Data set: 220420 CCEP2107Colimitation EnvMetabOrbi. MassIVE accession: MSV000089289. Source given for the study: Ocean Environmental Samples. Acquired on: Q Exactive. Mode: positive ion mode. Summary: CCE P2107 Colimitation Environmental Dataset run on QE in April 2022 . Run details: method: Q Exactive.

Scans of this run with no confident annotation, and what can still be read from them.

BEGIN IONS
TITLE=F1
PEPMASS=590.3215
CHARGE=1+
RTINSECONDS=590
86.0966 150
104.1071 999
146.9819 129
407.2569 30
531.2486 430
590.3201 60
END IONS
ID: A weak lead: LPC 22:6, C30H50NO7P, [M+Na]+. Confidence 0.69.
Peak assignments: 590.3201 precursor | 531.2486 C27H41NaO7P+ loss of C3H9N | 146.9819 C2H5NaO4P+ | 104.1071 C5H14NO+ | 86.0966 C5H12N+

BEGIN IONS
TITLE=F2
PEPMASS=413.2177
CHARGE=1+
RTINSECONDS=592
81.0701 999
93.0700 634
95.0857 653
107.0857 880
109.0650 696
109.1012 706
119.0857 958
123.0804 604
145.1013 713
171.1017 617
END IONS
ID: Ion formula probably C21H33O8+. A better scan would help confirm this. Confidence 0.85.
Peak assignments: 171.1017 C9H15O3+ | 145.1013 C11H13+ | 123.0804 C8H11O+ | 119.0857 C9H11+ | 109.1012 C8H13+ | 109.0650 C7H9O+ | 107.0857 C8H11+ | 95.0857 C7H11+ | 93.0700 C7H9+ | 81.0701 C6H9+

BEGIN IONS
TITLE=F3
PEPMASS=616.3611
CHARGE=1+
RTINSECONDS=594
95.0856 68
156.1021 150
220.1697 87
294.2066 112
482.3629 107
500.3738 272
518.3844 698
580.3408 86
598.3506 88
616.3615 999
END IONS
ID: Precursor loses H2O to 598.3506, 2 H2O to 580.3408, H3PO4 to 518.3844. Low-mass fragments fit 156.1021 C8H14NO2+, 95.0856 C7H11+. Tentative formulas, best first: C33H55KNO7+ 0.29. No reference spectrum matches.

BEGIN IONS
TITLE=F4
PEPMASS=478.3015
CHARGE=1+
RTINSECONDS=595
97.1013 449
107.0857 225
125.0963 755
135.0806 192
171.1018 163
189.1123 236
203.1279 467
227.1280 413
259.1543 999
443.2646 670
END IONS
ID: Ion formula probably C23H44NO9+.
Peak assignments: 443.2646 C23H39O8+ loss of H2O + NH3 | 259.1543 C13H23O5+ | 227.1280 C12H19O4+ | 203.1279 C10H19O4+ | 189.1123 C9H17O4+ | 171.1018 C9H15O3+ | 135.0806 C9H11O+ | 125.0963 C8H13O+ | 107.0857 C8H11+ | 97.1013 C7H13+

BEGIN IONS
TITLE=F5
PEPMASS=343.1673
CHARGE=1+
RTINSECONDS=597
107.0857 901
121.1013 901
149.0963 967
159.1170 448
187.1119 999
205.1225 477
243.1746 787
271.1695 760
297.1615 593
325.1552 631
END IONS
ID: Ion formula probably C18H28ClO4+. This ion alone may not settle the call. Confidence 0.86.
Peak assignments: 297.1615 C17H26ClO2+ loss of CH2O2 | 271.1695 C18H23O2+ loss of H5ClO2 | 243.1746 C17H23O+ loss of CH5ClO3 | 205.1225 C13H17O2+ | 187.1119 C13H15O+ | 159.1170 C12H15+ | 149.0963 C10H13O+ | 121.1013 C9H13+ | 107.0857 C8H11+

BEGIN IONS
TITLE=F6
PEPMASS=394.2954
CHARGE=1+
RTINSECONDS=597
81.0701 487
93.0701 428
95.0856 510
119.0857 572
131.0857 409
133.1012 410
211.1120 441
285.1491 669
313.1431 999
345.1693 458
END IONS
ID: Likely formula C23H36O4 ([M+NH4]+, ion C23H40NO4+). Confidence 0.95.
Peak assignments: 211.1120 C15H15O+ | 133.1012 C10H13+ | 131.0857 C10H11+ | 119.0857 C9H11+ | 95.0856 C7H11+ | 93.0701 C7H9+ | 81.0701 C6H9+

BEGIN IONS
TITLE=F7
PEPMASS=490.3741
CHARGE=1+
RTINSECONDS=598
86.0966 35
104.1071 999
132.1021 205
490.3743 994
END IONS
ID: Likely LDGCC 16:0, CCCCCCCCCCCCCCCC(=O)OCC(O)COC(OCC[N+](C)(C)C)C(=O)[O-] or a close isomer (C26H51NO7, [M+H]+). Confidence 0.84.
Peak assignments: 490.3743 precursor | 132.1021 C6H14NO2+ | 104.1071 C5H14NO+
Structure candidates for C26H51NO7 [M+H]+, most likely first: 84% LDGCC 16:0, CCCCCCCCCCCCCCCC(=O)OCC(O)COC(OCC[N+](C)(C)C)C(=O)[O-] | 16% not listed

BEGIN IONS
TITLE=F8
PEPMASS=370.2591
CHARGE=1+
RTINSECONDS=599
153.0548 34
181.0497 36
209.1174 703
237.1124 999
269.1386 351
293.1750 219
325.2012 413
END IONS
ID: Ion formula probably C20H36NO5+. Confidence 0.60.
Peak assignments: 325.2012 C18H29O5+ loss of C2H7N | 293.1750 C17H25O4+ loss of C3H11NO | 269.1386 C14H21O5+ | 209.1174 C12H17O3+

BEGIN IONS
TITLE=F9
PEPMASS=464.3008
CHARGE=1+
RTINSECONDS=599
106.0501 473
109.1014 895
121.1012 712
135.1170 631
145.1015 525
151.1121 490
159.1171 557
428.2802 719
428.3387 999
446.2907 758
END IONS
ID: Precursor loses H2O to 446.2907, 2 H2O to 428.2802. Low-mass fragments fit 159.1171 C12H15+, 151.1121 C10H15O+, 145.1015 C11H13+, 135.1170 C10H15+, 121.1012 C9H13+, 109.1014 C8H13+, 106.0501 C3H8NO3+. No formula scored well. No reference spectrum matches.

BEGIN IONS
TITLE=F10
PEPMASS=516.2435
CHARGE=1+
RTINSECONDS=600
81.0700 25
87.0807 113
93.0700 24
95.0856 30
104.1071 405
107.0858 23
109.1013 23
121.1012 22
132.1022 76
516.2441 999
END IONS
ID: Tentative formulas, best first: C24H38NO11+ 0.53. Assuming C24H38NO11+: fragments: 121.1012 C9H13+, 109.1013 C8H13+, 107.0858 C8H11+, 95.0856 C7H11+, 93.0700 C7H9+, 87.0807 C5H11O+, 81.0700 C6H9+. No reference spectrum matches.

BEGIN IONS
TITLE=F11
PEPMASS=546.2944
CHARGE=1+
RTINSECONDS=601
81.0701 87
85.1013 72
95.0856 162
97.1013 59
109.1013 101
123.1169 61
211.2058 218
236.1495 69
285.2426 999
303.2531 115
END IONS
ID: A weak lead: SQMG 14:0, C23H44O11S, [M+NH4]+. Confidence 0.67.
Peak assignments: 303.2531 C17H35O4+ | 285.2426 C17H33O3+ | 236.1495 C10H22NO5+ | 211.2058 C14H27O+ | 123.1169 C9H15+ | 109.1013 C8H13+ | 97.1013 C7H13+ | 95.0856 C7H11+ | 85.1013 C6H13+ | 81.0701 C6H9+

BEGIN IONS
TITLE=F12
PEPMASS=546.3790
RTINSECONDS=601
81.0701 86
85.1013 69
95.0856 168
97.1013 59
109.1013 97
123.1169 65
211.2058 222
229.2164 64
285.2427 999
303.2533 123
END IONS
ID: Ion formula probably C32H52NO6+. A better scan would help confirm this. Confidence 0.85.
Peak assignments: 303.2533 C17H35O4+ | 285.2427 C17H33O3+ | 229.2164 C14H29O2+ | 211.2058 C14H27O+ | 123.1169 C9H15+ | 109.1013 C8H13+ | 97.1013 C7H13+ | 95.0856 C7H11+ | 85.1013 C6H13+ | 81.0701 C6H9+

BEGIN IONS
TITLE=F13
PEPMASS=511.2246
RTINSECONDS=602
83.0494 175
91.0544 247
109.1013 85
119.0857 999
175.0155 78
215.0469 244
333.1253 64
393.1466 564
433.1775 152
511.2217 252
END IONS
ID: Ion formula probably C29H36O6P+. Confidence 0.78.
Peak assignments: 511.2217 precursor | 433.1775 C23H30O6P+ loss of C6H6 | 393.1466 C20H26O6P+ | 333.1253 C18H22O4P+ | 215.0469 C9H12O4P+ | 175.0155 C6H8O4P+ | 119.0857 C9H11+ | 109.1013 C8H13+ | 91.0544 C7H7+ | 83.0494 C5H7O+
Structure candidates for C29H35O6P [M+H]+, most likely first: 10% CC(C)(c1ccccc1)c1ccc(OP2(=O)OCC(CO)(CO)CO2)c(C(C)(C)c2ccccc2)c1 (in silico) | 90% not listed

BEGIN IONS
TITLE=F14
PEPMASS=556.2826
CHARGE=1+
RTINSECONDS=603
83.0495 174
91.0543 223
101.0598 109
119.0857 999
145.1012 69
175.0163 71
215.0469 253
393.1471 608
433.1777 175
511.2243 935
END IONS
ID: Precursor loses C2H7N to 511.2243. Low-mass fragments fit 145.1012 C11H13+, 119.0857 C9H11+, 101.0598 C5H9O2+, 91.0543 C7H7+, 83.0495 C5H7O+. Tentative formulas, best first: C31H43NO6P+ 0.41. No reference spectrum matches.

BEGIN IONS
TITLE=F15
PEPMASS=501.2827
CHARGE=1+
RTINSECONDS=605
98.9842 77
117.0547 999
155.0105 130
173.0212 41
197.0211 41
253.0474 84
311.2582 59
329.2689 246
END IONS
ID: A weak lead: LPG 16:0;O, C22H45O10P, [M+H]+. Confidence 0.63.
Peak assignments: 329.2689 C19H37O4+ | 311.2582 C19H35O3+ | 253.0474 C8H14O7P+ | 197.0211 C5H10O6P+ | 173.0212 C3H10O6P+ | 155.0105 C3H8O5P+ | 117.0547 C5H9O3+ | 98.9842 H4O4P+

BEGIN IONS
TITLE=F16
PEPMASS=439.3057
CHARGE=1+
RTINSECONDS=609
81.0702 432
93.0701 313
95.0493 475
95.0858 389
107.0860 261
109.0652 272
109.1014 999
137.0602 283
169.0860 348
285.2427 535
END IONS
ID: Likely formula C25H42O6 ([M+H]+, ion C25H43O6+). A better scan would help confirm this. Confidence 0.89.
Peak assignments: 285.2427 C17H33O3+ | 169.0860 C9H13O3+ | 137.0602 C8H9O2+ | 109.1014 C8H13+ | 109.0652 C7H9O+ | 107.0860 C8H11+ | 95.0858 C7H11+ | 95.0493 C6H7O+ | 93.0701 C7H9+ | 81.0702 C6H9+

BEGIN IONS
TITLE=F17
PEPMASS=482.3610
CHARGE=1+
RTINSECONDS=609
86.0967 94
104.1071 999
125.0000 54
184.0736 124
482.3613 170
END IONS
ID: Likely the lipid LPC O-16:0 (C24H52NO6P, [M+H]+). Confidence 0.84.
Peak assignments: 482.3613 precursor | 184.0736 C5H15NO4P+ | 125.0000 C2H6O4P+ | 104.1071 C5H14NO+ | 86.0967 C5H12N+

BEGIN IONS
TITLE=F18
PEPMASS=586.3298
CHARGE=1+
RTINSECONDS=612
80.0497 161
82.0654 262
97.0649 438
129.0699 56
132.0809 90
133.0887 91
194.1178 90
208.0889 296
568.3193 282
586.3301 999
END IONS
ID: Precursor loses H2O to 568.3193. Tentative formulas, best first: C33H49NO6P+ 0.88. Assuming C33H49NO6P+: fragment formulas: 568.3193 C33H47NO5P+, 194.1178 C11H16NO2+, 132.0809 C9H10N+, 129.0699 C10H9+, 97.0649 C6H9O+, 82.0654 C5H8N+, 80.0497 C5H6N+. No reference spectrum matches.

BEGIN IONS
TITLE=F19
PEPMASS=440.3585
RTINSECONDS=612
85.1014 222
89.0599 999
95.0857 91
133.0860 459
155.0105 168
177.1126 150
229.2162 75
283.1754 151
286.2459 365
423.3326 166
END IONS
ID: Ion formula probably C22H50NO7+. Confidence 0.57.
Peak assignments: 423.3326 C22H47O7+ loss of NH3 | 283.1754 C12H27O7+ | 229.2162 C14H29O2+ | 177.1126 C8H17O4+ | 133.0860 C6H13O3+ | 95.0857 C7H11+ | 89.0599 C4H9O2+ | 85.1014 C6H13+
Structure candidates for C22H46O7 [M+NH4]+, most likely first: 38% CCCCCCCCCCOCCOCCOCCOCCOCCOCCO | 62% not listed

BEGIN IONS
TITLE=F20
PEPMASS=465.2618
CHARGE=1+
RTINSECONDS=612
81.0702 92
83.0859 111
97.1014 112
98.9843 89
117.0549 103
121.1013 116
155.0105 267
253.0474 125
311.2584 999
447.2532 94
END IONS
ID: Ion formula probably C22H42O8P+. Confidence 0.81.
Peak assignments: 311.2584 C19H35O3+ | 253.0474 C8H14O7P+ | 155.0105 C3H8O5P+ | 121.1013 C9H13+ | 117.0549 C5H9O3+ | 98.9843 H4O4P+ | 97.1014 C7H13+ | 83.0859 C6H11+ | 81.0702 C6H9+

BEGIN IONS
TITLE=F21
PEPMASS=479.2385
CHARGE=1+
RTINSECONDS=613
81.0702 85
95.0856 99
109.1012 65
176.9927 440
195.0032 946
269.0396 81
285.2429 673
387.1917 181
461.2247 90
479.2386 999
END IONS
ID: Likely formula C20H41O9P ([M+Na]+, ion C20H41NaO9P+). Confidence 0.98.
Peak assignments: 479.2386 precursor | 387.1917 C17H33NaO6P+ loss of C3H8O3 | 285.2429 C17H33O3+ | 269.0396 C6H15NaO8P+ | 195.0032 C3H9NaO6P+ | 176.9927 C3H7NaO5P+ | 109.1012 C8H13+ | 95.0856 C7H11+ | 81.0702 C6H9+

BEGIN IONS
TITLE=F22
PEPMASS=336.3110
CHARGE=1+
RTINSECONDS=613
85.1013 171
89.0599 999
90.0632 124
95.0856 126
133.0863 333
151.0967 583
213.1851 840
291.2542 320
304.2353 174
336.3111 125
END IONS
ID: Likely Triethylene Glycol Monododecyl Ether, CCCCCCCCCCCCOCCOCCOCCO or a close isomer (C18H38O4, [M+NH4]+). Confidence 0.86.
Peak assignments: 336.3111 precursor | 291.2542 C16H35O4+ loss of C2H7N | 151.0967 C6H15O4+ | 95.0856 C7H11+ | 85.1013 C6H13+
Structure candidates for C18H38O4 [M+NH4]+, most likely first: 43% Triethylene Glycol Monododecyl Ether, CCCCCCCCCCCCOCCOCCOCCO | 57% not listed

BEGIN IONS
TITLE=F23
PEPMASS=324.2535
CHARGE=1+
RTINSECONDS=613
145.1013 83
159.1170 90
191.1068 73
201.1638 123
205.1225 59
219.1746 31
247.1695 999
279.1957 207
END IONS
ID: Likely formula C19H30O3 ([M+NH4]+, ion C19H34NO3+). Confidence 0.88.
Peak assignments: 279.1957 C17H27O3+ loss of C2H7N | 247.1695 C16H23O2+ loss of C3H11NO | 159.1170 C12H15+ | 145.1013 C11H13+

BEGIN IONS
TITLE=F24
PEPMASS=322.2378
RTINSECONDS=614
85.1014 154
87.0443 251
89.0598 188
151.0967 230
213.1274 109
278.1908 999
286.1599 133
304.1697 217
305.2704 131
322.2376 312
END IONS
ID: Likely formula C19H28O3 ([M+NH4]+, ion C19H32NO3+).

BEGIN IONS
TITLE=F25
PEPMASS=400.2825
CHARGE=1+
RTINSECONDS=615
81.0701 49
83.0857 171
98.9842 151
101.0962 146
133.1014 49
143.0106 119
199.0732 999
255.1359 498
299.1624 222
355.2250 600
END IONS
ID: Ion formula probably C18H43NO6P+. Confidence 0.53.
Peak assignments: 355.2250 C16H36O6P+ loss of C2H7N | 299.1624 C12H28O6P+ | 255.1359 C10H24O5P+ | 199.0732 C6H16O5P+ | 143.0106 C2H8O5P+ | 133.1014 C10H13+ | 101.0962 C6H13O+ | 98.9842 H4O4P+ | 83.0857 C6H11+ | 81.0701 C6H9+

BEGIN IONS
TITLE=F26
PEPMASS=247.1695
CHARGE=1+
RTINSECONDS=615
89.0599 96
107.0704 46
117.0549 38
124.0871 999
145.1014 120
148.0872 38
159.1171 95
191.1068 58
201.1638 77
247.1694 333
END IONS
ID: Composition C16H23O2+; not identified further.

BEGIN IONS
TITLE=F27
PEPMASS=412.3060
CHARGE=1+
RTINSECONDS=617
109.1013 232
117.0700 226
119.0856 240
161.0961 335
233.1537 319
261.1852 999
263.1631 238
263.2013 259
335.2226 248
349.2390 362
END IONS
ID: Ion formula probably C23H42NO5+. Confidence 0.53.
Peak assignments: 335.2226 C20H31O4+ loss of C3H11NO | 263.2013 C17H27O2+ | 161.0961 C11H13O+ | 119.0856 C9H11+ | 117.0700 C9H9+ | 109.1013 C8H13+

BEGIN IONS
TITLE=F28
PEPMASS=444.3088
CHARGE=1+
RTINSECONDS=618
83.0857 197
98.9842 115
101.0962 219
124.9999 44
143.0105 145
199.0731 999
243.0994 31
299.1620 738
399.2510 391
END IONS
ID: Likely formula C20H43O7P ([M+NH4]+, ion C20H47NO7P+). Confidence 0.85.
Peak assignments: 399.2510 C18H40O7P+ loss of C2H7N | 299.1620 C12H28O6P+ | 199.0731 C6H16O5P+ | 143.0105 C2H8O5P+ | 124.9999 C2H6O4P+ | 101.0962 C6H13O+ | 98.9842 H4O4P+ | 83.0857 C6H11+
Structure candidates for C20H43O7P [M+NH4]+, most likely first: 10% CCCCCCOCCOP(=O)(OCCOCCCC)OCCOCCCC (in silico) | 90% not listed

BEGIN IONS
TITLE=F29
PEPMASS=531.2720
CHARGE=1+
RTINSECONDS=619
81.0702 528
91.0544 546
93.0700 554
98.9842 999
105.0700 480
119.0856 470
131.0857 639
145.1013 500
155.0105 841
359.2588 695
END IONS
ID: A weak lead: LPG 20:5, C26H43O9P, [M+H]+. Confidence 0.59.
Peak assignments: 359.2588 C23H35O3+ | 155.0105 C3H8O5P+ | 145.1013 C11H13+ | 131.0857 C10H11+ | 119.0856 C9H11+ | 105.0700 C8H9+ | 98.9842 H4O4P+ | 93.0700 C7H9+ | 91.0544 C7H7+ | 81.0702 C6H9+

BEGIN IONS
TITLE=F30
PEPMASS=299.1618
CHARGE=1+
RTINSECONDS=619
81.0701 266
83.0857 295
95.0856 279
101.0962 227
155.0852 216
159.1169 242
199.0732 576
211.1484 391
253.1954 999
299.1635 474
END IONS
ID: Composition C17H24NaO3+; not identified further. This ion alone may not settle the call. Confidence 0.93.
Peak assignments: 299.1635 precursor | 211.1484 C16H19+ loss of CH5NaO3 | 199.0732 C11H12NaO2+ | 159.1169 C12H15+ | 155.0852 C12H11+ | 101.0962 C6H13O+ | 95.0856 C7H11+ | 83.0857 C6H11+ | 81.0701 C6H9+
